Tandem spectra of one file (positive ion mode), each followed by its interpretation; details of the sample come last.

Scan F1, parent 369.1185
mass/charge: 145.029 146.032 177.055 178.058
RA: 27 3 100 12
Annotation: [M+H]+ of C17H20O9; best candidate, uncertain: 3-O-Feruloylquinic acid, COc1cc(C=CC(=O)OC2CC(O)(C(=O)O)CC(O)C2O)ccc1O. Class: Organooxygen compounds. Eluted at 148 s.
Possible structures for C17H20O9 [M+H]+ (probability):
  3-O-Feruloylquinic acid, COc1cc(C=CC(=O)OC2CC(O)(C(=O)O)CC(O)C2O)ccc1O 68%
  COc1ccc(C=CC(=O)OC2CC(O)(C(=O)O)CC(O)C2O)cc1O 8%
  4-Feruloylquinic acid, COc1cc(C=CC(=O)OC2C(O)CC(O)(C(=O)O)CC2O)ccc1O 4%
  something else 20%

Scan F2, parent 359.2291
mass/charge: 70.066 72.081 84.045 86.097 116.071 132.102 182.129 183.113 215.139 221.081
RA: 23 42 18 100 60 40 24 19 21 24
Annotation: [M+H]+ of C16H30N4O5; a weak lead is Gln-Val-Leu, CC(C)CC(NC(=O)C(NC(=O)C(N)CCC(N)=O)C(C)C)C(=O)O or something close to it. Eluted at 111 s.
Possible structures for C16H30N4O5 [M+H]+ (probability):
  Gln-Val-Leu, CC(C)CC(NC(=O)C(NC(=O)C(N)CCC(N)=O)C(C)C)C(=O)O 33%
  Gln-Val-Ile, CCC(C)C(NC(=O)C(NC(=O)C(N)CCC(N)=O)C(C)C)C(=O)O 12%
  something else 55%

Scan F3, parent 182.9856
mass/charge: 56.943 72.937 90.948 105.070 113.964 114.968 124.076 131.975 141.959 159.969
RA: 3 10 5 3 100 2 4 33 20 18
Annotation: Likely inorganic or metal-containing ion. Eluted at 102 s.

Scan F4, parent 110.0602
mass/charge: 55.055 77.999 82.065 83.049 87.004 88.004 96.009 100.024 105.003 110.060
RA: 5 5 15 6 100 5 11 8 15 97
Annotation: Mass differences fit CO to 82.065. Tentative composition C6H8NO+. A better scan would help confirm this. Some main peaks are unassigned, so the spectrum may be mixed. Eluted at 105 s.

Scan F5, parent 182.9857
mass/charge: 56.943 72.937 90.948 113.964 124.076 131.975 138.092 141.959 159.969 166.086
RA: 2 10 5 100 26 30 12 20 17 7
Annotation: Likely inorganic or metal-containing ion. Eluted at 147 s.

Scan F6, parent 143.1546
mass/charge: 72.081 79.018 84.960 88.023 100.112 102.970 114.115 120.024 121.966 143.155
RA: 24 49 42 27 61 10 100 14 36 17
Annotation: Ion C8H19N2+, likely [M+H]+ of C8H18N2; structure open. Eluted at 212 s.

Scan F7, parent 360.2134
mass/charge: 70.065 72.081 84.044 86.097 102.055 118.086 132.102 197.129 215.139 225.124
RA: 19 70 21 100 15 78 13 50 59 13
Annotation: [M+H]+ of C16H29N3O6; a weak lead is Glu-Ile-Val, CCC(C)C(NC(=O)C(N)CCC(=O)O)C(=O)NC(C(=O)O)C(C)C or something close to it. Class: Polypeptides. Eluted at 131 s.
Possible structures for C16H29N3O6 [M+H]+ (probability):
  Glu-Ile-Val, CCC(C)C(NC(=O)C(N)CCC(=O)O)C(=O)NC(C(=O)O)C(C)C 34%
  Glu-Leu-Val, CC(C)CC(NC(=O)C(N)CCC(=O)O)C(=O)NC(C(=O)O)C(C)C 9%
  something else 57%

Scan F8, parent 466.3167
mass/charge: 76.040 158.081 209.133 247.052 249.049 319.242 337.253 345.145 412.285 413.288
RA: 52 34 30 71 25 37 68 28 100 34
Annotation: Mass differences fit 3 H2O to 412.285. [M+H]+ of C26H43NO6; best candidate, uncertain: glycocholic acid, CC(CCC(=O)NCC(=O)O)C1CCC2C3C(O)CC4CC(O)CCC4(C)C3CC(O)C12C. Class: Steroids and steroid derivatives. Eluted at 216 s.
Possible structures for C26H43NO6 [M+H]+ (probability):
  glycocholic acid, CC(CCC(=O)NCC(=O)O)C1CCC2C3C(O)CC4CC(O)CCC4(C)C3CC(O)C12C 54%
  CC(CCC(=O)NCC(=O)O)C1CCC2C3(O)CCC4CC(O)CCC4(C)C3CC(O)C12C 7%
  glycohyocholic acid, CC(CCC(=O)NCC(=O)O)C1CCC2C3C(O)C(O)C4CC(O)CCC4(C)C3CCC12C 6%
  something else 33%

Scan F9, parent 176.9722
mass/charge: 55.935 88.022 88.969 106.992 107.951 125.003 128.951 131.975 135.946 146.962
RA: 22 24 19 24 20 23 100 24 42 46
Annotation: Likely inorganic or metal-containing ion. Eluted at 98 s.

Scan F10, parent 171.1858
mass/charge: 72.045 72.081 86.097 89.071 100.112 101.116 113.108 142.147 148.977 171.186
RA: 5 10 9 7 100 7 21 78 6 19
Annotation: Ion C10H23N2+, likely [M+H]+ of C10H22N2; structure open. Eluted at 200 s.
Possible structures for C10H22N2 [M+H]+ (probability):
  N,N,N',N'-tetraethylethene-1,2-diamine, CCN(C=CN(CC)CC)CC 17%
  something else 83%

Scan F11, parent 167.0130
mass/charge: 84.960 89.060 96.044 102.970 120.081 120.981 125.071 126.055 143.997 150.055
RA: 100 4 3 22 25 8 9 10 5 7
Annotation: Likely calcium adduct ion: CaC5H7N2O2+. Eluted at 97 s.

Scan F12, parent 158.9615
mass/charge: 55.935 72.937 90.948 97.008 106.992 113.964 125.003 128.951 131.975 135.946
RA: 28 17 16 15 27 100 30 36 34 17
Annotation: Likely inorganic or metal-containing ion. Eluted at 114 s.

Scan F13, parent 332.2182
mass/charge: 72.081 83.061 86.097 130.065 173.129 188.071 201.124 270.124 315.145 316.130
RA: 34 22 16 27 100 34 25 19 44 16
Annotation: Ion C15H30N3O5+, likely [M+H]+ of C15H29N3O5; structure open. Eluted at 118 s.
Possible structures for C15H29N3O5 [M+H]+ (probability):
  Thr-Val-Ile, CCC(C)C(NC(=O)C(NC(=O)C(N)C(C)O)C(C)C)C(=O)O 22%
  Thr-Val-Leu, CC(C)CC(NC(=O)C(NC(=O)C(N)C(C)O)C(C)C)C(=O)O 12%
  something else 66%

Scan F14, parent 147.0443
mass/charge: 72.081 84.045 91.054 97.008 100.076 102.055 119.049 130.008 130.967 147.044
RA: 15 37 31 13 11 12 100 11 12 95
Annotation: Mass differences fit CO to 119.049. Small ions: 91.054 C7H7+, 84.045 C4H6NO+, 72.081 C4H10N+. No formula scored well. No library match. Eluted at 104 s.

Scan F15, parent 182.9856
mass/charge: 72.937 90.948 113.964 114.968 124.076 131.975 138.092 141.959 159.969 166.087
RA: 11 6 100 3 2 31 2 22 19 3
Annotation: Likely inorganic or metal-containing ion. Eluted at 113 s.

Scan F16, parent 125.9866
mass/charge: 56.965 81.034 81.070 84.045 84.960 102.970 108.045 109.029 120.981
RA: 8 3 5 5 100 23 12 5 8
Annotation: Likely calcium adduct ion: CaC3H4NO2+. Eluted at 101 s.

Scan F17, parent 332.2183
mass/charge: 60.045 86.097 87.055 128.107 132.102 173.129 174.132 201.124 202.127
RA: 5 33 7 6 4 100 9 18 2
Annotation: [M+H]+ of C15H29N3O5; a weak lead is Ser-Ile-Leu, CCC(C)C(NC(=O)C(N)CO)C(=O)NC(CC(C)C)C(=O)O or something close to it. Class: Carboxylic acids and derivatives. Eluted at 152 s.
Possible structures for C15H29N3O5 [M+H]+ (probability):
  Ser-Ile-Ile, CCC(C)C(NC(=O)C(NC(=O)C(N)CO)C(C)CC)C(=O)O 16%
  Ser-Ile-Leu, CCC(C)C(NC(=O)C(N)CO)C(=O)NC(CC(C)C)C(=O)O 10%
  Ser-Leu-Leu, CC(C)CC(NC(=O)C(CC(C)C)NC(=O)C(N)CO)C(=O)O 4%
  Ser-Leu-Ile, CCC(C)C(NC(=O)C(CC(C)C)NC(=O)C(N)CO)C(=O)O 4%
  something else 66%

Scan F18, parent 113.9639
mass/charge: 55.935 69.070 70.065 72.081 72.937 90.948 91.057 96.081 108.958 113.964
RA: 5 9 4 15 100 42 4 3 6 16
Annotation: Likely iron adduct ion: FeC2H4NO+. Eluted at 100 s.

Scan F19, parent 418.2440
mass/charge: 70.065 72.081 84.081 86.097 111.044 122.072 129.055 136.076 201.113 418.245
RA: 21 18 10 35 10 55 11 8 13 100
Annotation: [M+H]+ of C21H31N5O4; a weak lead is O=C1C(O)C2(CCCC2)C(O)C(=O)N1CCCCN1CCN(c2ncccn2)CC1 or something close to it. Eluted at 123 s.
Possible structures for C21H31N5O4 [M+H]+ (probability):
  O=C1C(O)C2(CCCC2)C(O)C(=O)N1CCCCN1CCN(c2ncccn2)CC1 7%
  O=C1CC2(CCC(O)C2)C(O)C(=O)N1CCCCN1CCN(c2ncccn2)CC1 7%
  something else 86%

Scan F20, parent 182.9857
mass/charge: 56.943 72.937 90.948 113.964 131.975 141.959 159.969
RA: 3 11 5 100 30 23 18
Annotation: Likely inorganic or metal-containing ion. Eluted at 136 s.

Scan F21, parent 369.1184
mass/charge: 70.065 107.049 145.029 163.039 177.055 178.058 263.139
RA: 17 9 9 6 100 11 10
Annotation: Small ions: 107.049 C7H7O+, 70.065 C4H8N+. No formula scored well. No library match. Eluted at 159 s.

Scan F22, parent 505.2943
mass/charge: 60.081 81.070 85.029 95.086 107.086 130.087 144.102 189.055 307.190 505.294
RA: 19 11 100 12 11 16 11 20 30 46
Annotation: Small ions: 130.087 C6H12NO2+, 85.029 C4H5O2+, 60.081 C3H10N+. Candidate ion formulas, none certain: C24H45N2O7S+, score 0.31. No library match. Eluted at 198 s.

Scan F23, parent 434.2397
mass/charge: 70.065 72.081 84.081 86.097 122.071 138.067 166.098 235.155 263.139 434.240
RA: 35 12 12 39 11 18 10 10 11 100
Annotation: Tentative composition C21H32N5O5+. Eluted at 140 s.

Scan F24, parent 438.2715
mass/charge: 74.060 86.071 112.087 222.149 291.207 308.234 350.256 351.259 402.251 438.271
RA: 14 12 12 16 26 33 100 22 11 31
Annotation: Mass differences fit 2 H2O to 402.251. Small ions: 112.087 C5H10N3+, 86.071 C3H8N3+, 74.060 C3H8NO+. Candidate ion formulas, none certain: C21H36N5O5+, score 0.29. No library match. Eluted at 106 s.

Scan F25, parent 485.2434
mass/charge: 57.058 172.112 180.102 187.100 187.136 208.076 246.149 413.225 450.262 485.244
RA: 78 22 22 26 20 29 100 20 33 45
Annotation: Small ions: 172.112 C12H14N+. No formula scored well. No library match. Eluted at 217 s.

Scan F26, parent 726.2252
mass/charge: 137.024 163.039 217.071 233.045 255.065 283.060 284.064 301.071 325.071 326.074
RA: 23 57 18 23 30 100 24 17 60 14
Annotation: Tentative composition C32H40NO18+. Eluted at 123 s.

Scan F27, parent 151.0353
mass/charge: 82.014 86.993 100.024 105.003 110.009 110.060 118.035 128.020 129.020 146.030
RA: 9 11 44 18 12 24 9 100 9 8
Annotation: Likely magnesium adduct ion: MgC5H7N2O2+. A better scan would help confirm this. Eluted at 97 s.

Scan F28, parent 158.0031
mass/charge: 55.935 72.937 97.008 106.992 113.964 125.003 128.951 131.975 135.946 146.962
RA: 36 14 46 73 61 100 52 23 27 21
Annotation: Likely inorganic or metal-containing ion. A better scan would help confirm this. Eluted at 137 s.

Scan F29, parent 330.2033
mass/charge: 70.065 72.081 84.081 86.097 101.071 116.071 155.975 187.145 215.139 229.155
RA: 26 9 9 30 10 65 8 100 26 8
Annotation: Ion C15H28N3O5+, likely [M+H]+ of C15H27N3O5; structure open. Class: Carboxylic acids and derivatives. Eluted at 105 s.
Possible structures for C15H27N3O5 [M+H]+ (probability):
  Thr-Ile-Pro, CCC(C)C(NC(=O)C(N)C(C)O)C(=O)N1CCCC1C(=O)O 17%
  Thr-Leu-Pro, CC(C)CC(NC(=O)C(N)C(C)O)C(=O)N1CCCC1C(=O)O 9%
  something else 74%

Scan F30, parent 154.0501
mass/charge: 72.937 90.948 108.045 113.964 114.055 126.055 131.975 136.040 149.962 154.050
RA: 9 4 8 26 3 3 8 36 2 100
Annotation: Mass differences fit H2O to 136.040, CH2O2 to 108.045. The ion is C7H8NO3+. Possibly formed in the source. Eluted at 144 s.

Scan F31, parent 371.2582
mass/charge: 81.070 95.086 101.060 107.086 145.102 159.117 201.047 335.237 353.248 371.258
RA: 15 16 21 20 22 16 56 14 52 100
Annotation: Mass differences fit H2O to 353.248, 2 H2O to 335.237. Ion C24H35O3+, likely [M+H-2H2O]+ of C24H38O5; structure open. Class: Steroids and steroid derivatives. Eluted at 222 s.
Possible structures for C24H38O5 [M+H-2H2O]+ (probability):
  CC(CCC(=O)O)C1CCC2C3C(O)CC4CC(O)CCC4(C)C3C=C(O)C12C 14%
  something else 86%

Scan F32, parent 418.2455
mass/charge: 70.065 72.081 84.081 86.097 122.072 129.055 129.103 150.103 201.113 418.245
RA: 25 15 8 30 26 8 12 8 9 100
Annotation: [M+H]+ of C21H31N5O4; a weak lead is O=C1C(O)C2(CCCC2)C(O)C(=O)N1CCCCN1CCN(c2ncccn2)CC1 or something close to it. Eluted at 147 s.
Possible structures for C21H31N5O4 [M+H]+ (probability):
  O=C1C(O)C2(CCCC2)C(O)C(=O)N1CCCCN1CCN(c2ncccn2)CC1 7%
  O=C1CC2(CCC(O)C2)C(O)C(=O)N1CCCCN1CCN(c2ncccn2)CC1 7%
  something else 86%

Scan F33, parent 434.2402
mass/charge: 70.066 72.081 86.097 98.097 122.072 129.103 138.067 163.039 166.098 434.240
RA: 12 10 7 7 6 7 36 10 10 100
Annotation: Ion C21H32N5O5+, likely [M+H]+ of C21H31N5O5; structure open. Eluted at 116 s.
Possible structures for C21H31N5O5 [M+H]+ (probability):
  O=C1CC2(CCC(O)C2)C(O)C(=O)N1CCCCN1CCN(c2ncc(O)cn2)CC1 (in silico) 10%
  O=C1CC2(CCC(O)C2)C(O)C(=O)N1CCCCN1CC[N+]([O-])(c2ncccn2)CC1 (in silico) 3%
  something else 87%

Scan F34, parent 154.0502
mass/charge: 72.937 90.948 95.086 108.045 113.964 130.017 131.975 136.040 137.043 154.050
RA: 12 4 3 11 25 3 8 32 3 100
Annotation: Mass differences fit H2O to 136.040, CH2O2 to 108.045. Ion C7H8NO3+, likely [M+H]+ of C7H7NO3; structure open. Eluted at 163 s.

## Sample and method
Organism or sample type: Homo sapiens
MS platform: Q Exactive
Preparation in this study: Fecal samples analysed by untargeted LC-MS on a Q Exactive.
Material: feces
Clinical group: inflammatory bowel disease
Dataset: IBD Stool Samples Metabolomics
